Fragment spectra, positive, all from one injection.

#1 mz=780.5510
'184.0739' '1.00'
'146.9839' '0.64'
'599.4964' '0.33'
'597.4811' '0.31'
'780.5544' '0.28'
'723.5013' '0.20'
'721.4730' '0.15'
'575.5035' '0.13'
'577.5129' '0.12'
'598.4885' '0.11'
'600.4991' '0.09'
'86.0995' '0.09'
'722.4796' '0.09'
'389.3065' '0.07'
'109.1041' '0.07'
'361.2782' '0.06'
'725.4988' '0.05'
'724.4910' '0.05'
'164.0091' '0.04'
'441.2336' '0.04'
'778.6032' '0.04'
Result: Ion formula probably C42H80NNaO8P+. Class: Glycerophospholipids. (p = 0.62). RT = 12.9 min.
Annotated peaks: 146.9839 C4H4O4P+; 441.2336 C21H39NaO6P+; 598.4885 C33H70NNaO4P+; 721.4730 C39H71NaO8P+ (loss of C3H9N); 724.4910 C38H72NNaO8P+ (loss of C4H8); 780.5544 C42H80NNaO8P+ precursor

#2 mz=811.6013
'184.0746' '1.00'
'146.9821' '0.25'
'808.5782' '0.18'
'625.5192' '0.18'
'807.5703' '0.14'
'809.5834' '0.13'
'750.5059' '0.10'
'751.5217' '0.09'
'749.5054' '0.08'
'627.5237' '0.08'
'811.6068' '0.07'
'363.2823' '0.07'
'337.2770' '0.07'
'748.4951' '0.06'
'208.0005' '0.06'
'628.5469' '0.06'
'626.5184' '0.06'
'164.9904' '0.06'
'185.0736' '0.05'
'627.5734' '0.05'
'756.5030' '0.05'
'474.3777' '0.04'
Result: Tentatively the lipid PC 38:4 (C46H84NO8P, [M+H]+). The selected precursor is its M+1 isotope peak. (p = 0.67). RT = 12.7 min

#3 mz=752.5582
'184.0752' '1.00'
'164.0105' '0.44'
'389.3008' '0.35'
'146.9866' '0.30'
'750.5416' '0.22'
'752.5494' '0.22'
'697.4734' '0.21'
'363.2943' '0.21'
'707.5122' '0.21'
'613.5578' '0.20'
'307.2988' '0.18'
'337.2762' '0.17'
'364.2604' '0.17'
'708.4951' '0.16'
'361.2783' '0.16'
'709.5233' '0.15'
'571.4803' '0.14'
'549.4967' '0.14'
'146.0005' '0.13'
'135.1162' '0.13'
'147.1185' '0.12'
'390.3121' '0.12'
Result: Ion formula probably C43H79NO7P+. (p = 0.58). RT = 12.3 min.
Annotated peaks: 135.1162 C10H15+; 146.0005 C4H5NO3P+; 164.0105 C4H7NO4P+; 307.2988 C21H39O+; 389.3008 C25H41O3+; 571.4803 C34H68O4P+; 613.5578 C41H73O3+; 708.4951 C40H71NO7P+ (loss of C3H8); 752.5494 C43H79NO7P+ precursor

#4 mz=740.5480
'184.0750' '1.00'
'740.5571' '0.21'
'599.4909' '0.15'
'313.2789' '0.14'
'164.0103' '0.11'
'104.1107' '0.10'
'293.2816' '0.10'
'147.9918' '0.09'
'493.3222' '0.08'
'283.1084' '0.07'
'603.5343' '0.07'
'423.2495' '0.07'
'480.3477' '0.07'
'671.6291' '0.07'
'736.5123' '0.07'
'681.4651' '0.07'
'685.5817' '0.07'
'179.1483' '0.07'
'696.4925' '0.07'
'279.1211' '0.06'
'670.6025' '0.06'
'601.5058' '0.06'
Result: Ion formula probably C40H80NNaO7P+. A better scan would help confirm this. (p = 0.86). RT = 12.6 min.
Annotated peaks: 480.3477 C24H51NO6P+; 493.3222 C23H51NaO7P+; 696.4925 C37H72NNaO7P+ (loss of C3H8); 740.5571 C40H80NNaO7P+ precursor

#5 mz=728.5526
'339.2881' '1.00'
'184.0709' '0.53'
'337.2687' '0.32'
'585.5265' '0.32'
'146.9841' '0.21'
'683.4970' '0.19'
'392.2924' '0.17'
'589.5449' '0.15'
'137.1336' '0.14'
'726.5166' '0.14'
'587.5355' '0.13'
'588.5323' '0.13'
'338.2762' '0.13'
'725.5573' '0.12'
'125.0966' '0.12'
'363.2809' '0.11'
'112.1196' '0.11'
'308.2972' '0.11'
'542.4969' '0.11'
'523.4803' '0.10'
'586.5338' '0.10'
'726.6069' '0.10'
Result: Composition C41H79NO7P+; not identified further. Class: Glycerophospholipids. A better scan would help confirm this. (p = 0.96). RT = 12.9 min.
Annotated peaks: 125.0966 C8H13O+; 137.1336 C10H17+; 146.9841 C4H4O4P+; 339.2881 C21H39O3+; 585.5265 C39H69O3+; 587.5355 C39H71O3+; 588.5323 C38H70NO3+; 683.4970 C39H72O7P+ (loss of C2H7N)

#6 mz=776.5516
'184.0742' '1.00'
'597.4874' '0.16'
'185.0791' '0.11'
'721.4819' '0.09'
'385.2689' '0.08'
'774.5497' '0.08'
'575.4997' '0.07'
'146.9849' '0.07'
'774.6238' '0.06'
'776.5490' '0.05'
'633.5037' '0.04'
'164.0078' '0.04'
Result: Ion formula probably C45H79NO7P+. (p = 0.63). RT = 12.4 min.
Annotated peaks: 146.9849 C4H4O4P+; 385.2689 C18H42O6P+; 575.4997 C37H67O4+; 776.5490 C45H79NO7P+ precursor

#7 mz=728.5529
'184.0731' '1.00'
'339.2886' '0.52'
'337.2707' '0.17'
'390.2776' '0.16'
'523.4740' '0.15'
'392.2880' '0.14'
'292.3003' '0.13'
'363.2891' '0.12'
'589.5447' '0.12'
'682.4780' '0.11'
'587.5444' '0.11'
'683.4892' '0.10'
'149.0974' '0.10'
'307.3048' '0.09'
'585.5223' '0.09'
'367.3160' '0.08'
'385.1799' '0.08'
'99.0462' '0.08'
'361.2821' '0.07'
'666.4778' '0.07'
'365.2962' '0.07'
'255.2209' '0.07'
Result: Composition C41H79NO7P+; not identified further. Class: Glycerophospholipids. A better scan would help confirm this. (p = 0.96). RT = 12.1 min.
Annotated peaks: 292.3003 C20H38N+; 337.2707 C21H37O3+; 339.2886 C21H39O3+; 363.2891 C23H39O3+; 392.2880 C20H43NO4P+; 523.4740 C33H63O4+; 585.5223 C39H69O3+; 666.4778 C38H69NO6P+ (loss of C3H10O)

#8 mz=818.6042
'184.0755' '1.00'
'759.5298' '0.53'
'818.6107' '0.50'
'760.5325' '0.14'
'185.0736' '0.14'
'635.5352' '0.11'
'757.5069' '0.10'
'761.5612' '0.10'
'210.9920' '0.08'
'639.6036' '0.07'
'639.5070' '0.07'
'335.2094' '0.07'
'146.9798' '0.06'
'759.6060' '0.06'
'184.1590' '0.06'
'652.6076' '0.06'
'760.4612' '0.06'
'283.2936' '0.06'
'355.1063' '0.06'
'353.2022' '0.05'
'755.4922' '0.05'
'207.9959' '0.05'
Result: Likely formula C48H84NO7P ([M+H]+, ion C48H85NO7P+). (p = 0.75). RT = 12.6 min.
Annotated peaks: 355.1063 C20H20O4P+; 639.6036 C44H79O2+; 759.5298 C45H76O7P+ (loss of C3H9N); 818.6107 C48H85NO7P+ precursor

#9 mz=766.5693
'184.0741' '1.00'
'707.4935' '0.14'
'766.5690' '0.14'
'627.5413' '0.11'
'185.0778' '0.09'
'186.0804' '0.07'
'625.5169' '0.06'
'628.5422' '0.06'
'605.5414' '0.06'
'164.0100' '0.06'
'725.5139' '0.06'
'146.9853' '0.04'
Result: Ion formula probably C44H81NO7P+. (p = 0.83). RT = 12.4 min.
Annotated peaks: 164.0100 C4H7NO4P+; 628.5422 C37H75NO4P+; 707.4935 C41H72O7P+ (loss of C3H9N); 766.5690 C44H81NO7P+ precursor

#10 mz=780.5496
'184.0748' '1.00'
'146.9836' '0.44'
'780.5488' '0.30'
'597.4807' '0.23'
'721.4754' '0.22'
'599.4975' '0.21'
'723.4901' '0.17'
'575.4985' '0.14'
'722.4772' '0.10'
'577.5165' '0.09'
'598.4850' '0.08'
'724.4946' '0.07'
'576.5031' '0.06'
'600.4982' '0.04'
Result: Ion formula probably C42H80NNaO8P+. (p = 0.62). RT = 11.9 min.
Annotated peaks: 146.9836 C4H4O4P+; 721.4754 C39H71NaO8P+ (loss of C3H9N); 723.4901 C39H73NaO8P+ (loss of C3H7N); 780.5488 C42H80NNaO8P+ precursor

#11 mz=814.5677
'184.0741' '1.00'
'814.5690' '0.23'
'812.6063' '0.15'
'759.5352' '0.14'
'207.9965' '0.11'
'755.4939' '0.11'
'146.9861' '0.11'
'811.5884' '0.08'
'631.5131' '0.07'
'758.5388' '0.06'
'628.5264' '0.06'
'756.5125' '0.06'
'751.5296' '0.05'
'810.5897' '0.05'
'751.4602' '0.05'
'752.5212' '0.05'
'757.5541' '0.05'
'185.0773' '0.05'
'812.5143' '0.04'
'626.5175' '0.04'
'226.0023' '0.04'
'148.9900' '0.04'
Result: Tentatively the lipid PC O-40:8;O (C48H82NO8P, [M+H-H2O]+). A better scan would help confirm this. (p = 0.68). RT = 12.2 min.
Annotated peaks: 628.5264 C40H70NO4+; 755.4939 C45H72O7P+ (loss of C3H9N); 757.5541 C46H78O6P+ (loss of C2H3NO); 759.5352 C45H76O7P+ (loss of C3H5N); 814.5690 C48H81NO7P+ precursor

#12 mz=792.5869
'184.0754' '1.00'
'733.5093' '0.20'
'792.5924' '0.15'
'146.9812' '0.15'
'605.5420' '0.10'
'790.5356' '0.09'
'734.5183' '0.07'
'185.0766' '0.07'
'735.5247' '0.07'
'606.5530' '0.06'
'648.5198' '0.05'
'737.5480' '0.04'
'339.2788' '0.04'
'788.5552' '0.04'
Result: Tentatively the lipid PC O-38:6 (C46H82NO7P, [M+H]+). (p = 0.56). RT = 12.9 min.
Annotated peaks: 606.5530 C35H77NO4P+; 733.5093 C43H74O7P+ (loss of C3H9N); 735.5247 C43H76O7P+ (loss of C3H7N); 737.5480 C43H78O7P+ (loss of C3H5N); 792.5924 C46H83NO7P+ precursor

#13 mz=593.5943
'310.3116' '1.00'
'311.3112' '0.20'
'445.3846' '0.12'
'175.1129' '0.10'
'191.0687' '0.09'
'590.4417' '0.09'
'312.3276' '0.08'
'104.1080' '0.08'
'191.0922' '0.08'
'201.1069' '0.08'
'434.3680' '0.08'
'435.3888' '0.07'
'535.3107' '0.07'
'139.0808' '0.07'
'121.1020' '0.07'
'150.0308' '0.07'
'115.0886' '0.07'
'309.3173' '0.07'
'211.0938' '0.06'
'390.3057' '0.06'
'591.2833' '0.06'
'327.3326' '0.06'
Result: Ion formula probably C38H77N2O2+. (p = 0.58). RT = 12.0 min.
Ranked candidates for C38H76N2O2 [M+H]+: CCCCCCCCCCCCCCCCCC(=O)NCCNC(=O)CCCCCCCCCCCCCCCCC: 41%; CC(C)CCCCCCCCCCCCCCC(=O)NCCNC(=O)CCCCCCCCCCCCCCC(C)C: 4%; other: 55%
Annotated peaks: 104.1080 C5H14NO+; 121.1020 C9H13+; 310.3116 C20H40NO+; 312.3276 C20H42NO+

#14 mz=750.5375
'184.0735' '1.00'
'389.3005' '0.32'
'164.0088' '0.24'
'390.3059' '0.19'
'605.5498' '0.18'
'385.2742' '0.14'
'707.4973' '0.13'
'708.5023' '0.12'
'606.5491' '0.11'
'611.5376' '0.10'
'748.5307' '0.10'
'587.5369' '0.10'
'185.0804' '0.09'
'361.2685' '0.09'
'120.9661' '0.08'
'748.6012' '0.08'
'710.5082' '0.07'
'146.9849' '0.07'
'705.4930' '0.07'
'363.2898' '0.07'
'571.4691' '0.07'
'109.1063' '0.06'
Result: Likely formula C43H76NO7P ([M+H]+, ion C43H77NO7P+). A better scan would help confirm this. (p = 0.79). RT = 11.9 min.
Annotated peaks: 146.9849 C4H4O4P+; 164.0088 C4H7NO4P+; 185.0804 C9H13O4+; 363.2898 C23H39O3+; 385.2742 C25H37O3+; 389.3005 C25H41O3+; 571.4691 C37H63O4+; 587.5369 C39H71O3+; 605.5498 C39H73O4+; 611.5376 C41H71O3+; 707.4973 C41H72O7P+ (loss of C2H5N); 710.5082 C40H73NO7P+ (loss of C3H4)

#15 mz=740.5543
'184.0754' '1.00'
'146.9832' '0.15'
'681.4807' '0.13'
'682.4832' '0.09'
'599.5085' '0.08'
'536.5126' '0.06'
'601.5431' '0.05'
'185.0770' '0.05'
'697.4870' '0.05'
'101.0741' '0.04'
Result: Likely the lipid PC O-34:4 (C42H78NO7P, [M+H]+). (p = 0.75). RT = 12.0 min.
Annotated peaks: 146.9832 C4H4O4P+; 681.4807 C39H70O7P+ (loss of C3H9N); 682.4832 C38H69NO7P+ (loss of C4H10)

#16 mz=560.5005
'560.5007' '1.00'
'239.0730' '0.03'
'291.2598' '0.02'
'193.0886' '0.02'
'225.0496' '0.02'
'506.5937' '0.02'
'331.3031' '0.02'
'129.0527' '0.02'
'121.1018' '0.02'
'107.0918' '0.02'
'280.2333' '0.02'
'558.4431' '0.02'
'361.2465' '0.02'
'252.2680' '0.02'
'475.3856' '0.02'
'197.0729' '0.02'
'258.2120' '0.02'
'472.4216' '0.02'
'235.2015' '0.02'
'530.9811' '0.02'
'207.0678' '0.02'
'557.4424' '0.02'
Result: Composition C34H67NNaO3+; not identified further. Another ion of the same compound would help confirm this. RT = 12.5 min

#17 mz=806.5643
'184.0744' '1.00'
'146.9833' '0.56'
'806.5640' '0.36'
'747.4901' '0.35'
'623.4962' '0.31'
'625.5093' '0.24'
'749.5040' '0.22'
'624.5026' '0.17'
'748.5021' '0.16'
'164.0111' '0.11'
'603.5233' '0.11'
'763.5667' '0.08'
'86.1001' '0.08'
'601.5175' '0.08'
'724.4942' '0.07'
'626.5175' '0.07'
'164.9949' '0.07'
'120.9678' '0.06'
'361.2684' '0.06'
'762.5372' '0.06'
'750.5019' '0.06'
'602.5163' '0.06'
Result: Likely formula C46H80NO8P ([M+H]+, ion C46H81NO8P+). (p = 0.90). RT = 12.9 min.
Annotated peaks: 120.9678 C2H2O4P+; 146.9833 C4H4O4P+; 164.0111 C4H7NO4P+; 164.9949 C4H6O5P+; 601.5175 C39H69O4+; 724.4942 C40H71NO8P+ (loss of C6H10); 747.4901 C43H72O8P+ (loss of C3H9N); 749.5040 C43H74O8P+ (loss of C3H7N); 750.5019 C42H73NO8P+ (loss of C4H8); 762.5372 C44H77NO7P+ (loss of C2H4O); 763.5667 C45H80O7P+ (loss of HNCO); 806.5640 C46H81NO8P+ precursor

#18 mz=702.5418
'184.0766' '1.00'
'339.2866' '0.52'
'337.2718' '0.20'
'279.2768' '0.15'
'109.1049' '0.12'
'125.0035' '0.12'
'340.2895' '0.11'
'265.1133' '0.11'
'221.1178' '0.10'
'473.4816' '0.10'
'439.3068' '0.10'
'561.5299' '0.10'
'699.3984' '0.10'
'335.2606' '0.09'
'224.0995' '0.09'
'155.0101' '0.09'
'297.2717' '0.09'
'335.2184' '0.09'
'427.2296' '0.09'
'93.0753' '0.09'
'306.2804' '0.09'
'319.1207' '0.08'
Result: Ion formula probably C39H77NO7P+. (p = 0.75). RT = 12.7 min.
Annotated peaks: 155.0101 C3H8O5P+; 221.1178 C13H17O3+; 306.2804 C20H36NO+; 335.2184 C20H31O4+; 337.2718 C21H37O3+; 339.2866 C21H39O3+

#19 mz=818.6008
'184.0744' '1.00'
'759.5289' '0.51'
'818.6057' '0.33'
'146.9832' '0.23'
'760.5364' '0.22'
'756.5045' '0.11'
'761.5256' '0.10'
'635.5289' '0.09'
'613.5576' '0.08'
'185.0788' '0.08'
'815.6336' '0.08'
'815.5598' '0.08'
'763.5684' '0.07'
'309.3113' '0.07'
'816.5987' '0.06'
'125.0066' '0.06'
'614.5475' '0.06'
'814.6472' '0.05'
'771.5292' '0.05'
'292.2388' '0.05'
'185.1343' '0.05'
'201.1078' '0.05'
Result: Likely the lipid PC O-40:7 (C48H84NO7P, [M+H]+). (p = 0.75). RT = 12.1 min.
Annotated peaks: 146.9832 C4H4O4P+; 613.5576 C41H73O3+; 614.5475 C40H72NO3+; 759.5289 C45H76O7P+ (loss of C3H9N); 763.5684 C45H80O7P+ (loss of C3H5N)

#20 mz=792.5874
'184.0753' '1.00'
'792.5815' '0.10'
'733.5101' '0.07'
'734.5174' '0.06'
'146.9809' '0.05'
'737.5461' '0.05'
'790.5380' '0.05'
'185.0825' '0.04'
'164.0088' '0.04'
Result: Likely formula C46H82NO7P ([M+H]+, ion C46H83NO7P+). (p = 0.96). RT = 12.3 min.
Annotated peaks: 164.0088 C4H7NO4P+; 733.5101 C43H74O7P+ (loss of C3H9N); 737.5461 C43H78O7P+ (loss of C3H5N); 792.5815 C46H83NO7P+ precursor

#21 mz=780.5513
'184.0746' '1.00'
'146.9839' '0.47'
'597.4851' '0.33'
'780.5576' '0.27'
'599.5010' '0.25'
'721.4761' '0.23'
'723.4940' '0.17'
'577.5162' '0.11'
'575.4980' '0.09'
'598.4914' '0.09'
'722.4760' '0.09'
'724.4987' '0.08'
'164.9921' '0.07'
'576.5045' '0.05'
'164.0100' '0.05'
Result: Ion formula probably C42H80NNaO8P+. (p = 0.62). RT = 12.4 min.
Annotated peaks: 146.9839 C4H4O4P+; 164.9921 C2H7NaO5P+; 721.4761 C39H71NaO8P+ (loss of C3H9N); 722.4760 C38H70NNaO8P+ (loss of C4H10); 723.4940 C39H73NaO8P+ (loss of C3H7N); 780.5576 C42H80NNaO8P+ precursor

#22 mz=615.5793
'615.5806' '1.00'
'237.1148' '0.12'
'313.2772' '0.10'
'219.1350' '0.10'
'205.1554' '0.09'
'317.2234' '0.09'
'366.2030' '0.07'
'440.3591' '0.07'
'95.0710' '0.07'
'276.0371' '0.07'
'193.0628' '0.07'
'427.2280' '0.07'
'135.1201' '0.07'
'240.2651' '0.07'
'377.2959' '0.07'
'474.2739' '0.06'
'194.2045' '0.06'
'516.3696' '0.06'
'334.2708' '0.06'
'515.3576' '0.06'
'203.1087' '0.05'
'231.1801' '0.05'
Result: Ion formula probably C38H76N2NaO2+. Another ion of the same compound would help confirm this. RT = 11.9 min

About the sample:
Sample origin: Homo sapiens
Instrument: maXis
Run details: clinical group: cystic fibrosis; material: sputum; method: Bruker maXis Impact II, C18 reversed-phase LC-MS/MS; extract: ethyl acetate and methanol
Title: Longitudinal CF Sputum Samples
